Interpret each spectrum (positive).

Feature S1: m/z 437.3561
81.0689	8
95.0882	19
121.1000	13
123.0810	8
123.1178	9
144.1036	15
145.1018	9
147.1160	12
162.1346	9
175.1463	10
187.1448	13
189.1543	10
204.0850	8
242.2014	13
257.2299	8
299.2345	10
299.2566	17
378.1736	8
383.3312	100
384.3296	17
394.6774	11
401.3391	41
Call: Small ions: 147.1160 C11H15+, 123.0810 C8H11O+. RT = 5.3 min

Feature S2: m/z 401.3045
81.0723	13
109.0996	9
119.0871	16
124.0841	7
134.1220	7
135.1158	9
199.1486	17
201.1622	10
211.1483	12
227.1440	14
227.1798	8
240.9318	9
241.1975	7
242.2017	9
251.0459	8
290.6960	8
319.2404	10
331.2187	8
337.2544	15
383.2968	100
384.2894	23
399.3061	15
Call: Ion formula probably C26H41O3+. RT = 5.5 min

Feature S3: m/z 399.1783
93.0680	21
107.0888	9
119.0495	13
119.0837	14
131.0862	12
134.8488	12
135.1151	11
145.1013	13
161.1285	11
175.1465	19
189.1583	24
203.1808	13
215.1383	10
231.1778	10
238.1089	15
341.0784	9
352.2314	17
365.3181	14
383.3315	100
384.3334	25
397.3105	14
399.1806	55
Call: Small ions: 161.1285 C7H17N2O2+, 145.1013 C11H13+. RT = 5.3 min

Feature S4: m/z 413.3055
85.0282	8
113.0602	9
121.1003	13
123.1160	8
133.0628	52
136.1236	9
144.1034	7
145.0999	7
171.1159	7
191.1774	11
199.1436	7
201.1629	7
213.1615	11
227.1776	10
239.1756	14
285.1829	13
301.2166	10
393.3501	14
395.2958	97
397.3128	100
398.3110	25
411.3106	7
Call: Ion formula probably C27H41O3+. RT = 5.4 min

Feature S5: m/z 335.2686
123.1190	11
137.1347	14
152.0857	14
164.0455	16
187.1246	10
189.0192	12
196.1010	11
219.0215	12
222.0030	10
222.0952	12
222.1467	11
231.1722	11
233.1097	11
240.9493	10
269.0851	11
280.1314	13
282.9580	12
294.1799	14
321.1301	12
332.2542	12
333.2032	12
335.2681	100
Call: Ion formula probably C18H36N2NaO2+. Another ion of the same compound would help confirm this. Much of the strong signal is not assigned to this ion. RT = 5.3 min

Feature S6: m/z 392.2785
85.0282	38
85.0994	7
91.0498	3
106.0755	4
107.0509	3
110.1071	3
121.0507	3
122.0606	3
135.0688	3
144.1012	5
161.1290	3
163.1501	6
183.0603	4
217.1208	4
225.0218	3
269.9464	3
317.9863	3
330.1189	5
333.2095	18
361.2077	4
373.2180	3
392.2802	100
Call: Ion formula probably C23H38NO4+. A better scan would help confirm this. RT = 5.3 min.
Candidates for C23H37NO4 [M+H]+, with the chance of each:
  CC1(C)C2CC(NC(=O)C(O)C3CCCC3)C(CC=CCCCC(=O)O)C1C2 (18%)
  none of these (82%)
Peak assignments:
  85.0282 C4H5O2+
  122.0606 C7H8NO+
  144.1012 C7H14NO2+
  392.2802 precursor

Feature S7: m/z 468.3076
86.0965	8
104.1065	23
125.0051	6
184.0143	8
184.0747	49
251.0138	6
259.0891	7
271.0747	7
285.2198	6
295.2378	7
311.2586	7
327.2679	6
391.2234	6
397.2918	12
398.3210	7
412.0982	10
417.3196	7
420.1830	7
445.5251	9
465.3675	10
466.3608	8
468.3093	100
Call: Ion formula probably C22H47NO7P+. RT = 5.4 min

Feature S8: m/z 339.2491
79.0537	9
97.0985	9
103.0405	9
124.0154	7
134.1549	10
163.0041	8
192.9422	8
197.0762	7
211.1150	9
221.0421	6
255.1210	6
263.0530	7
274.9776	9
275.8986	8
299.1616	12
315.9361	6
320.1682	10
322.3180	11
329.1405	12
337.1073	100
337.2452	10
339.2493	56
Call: Ion formula probably C18H36NaO4+. A better scan would help confirm this. Much of the strong signal is not assigned to this ion. RT = 5.5 min

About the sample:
Sample origin: Homo sapiens
MS platform: impact
Time: day 0
Clinical group: healthy
Method: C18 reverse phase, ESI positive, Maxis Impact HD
Material: feces
Extract: ethanol-water (9:1)
Study: Malawi Legume Study
Repository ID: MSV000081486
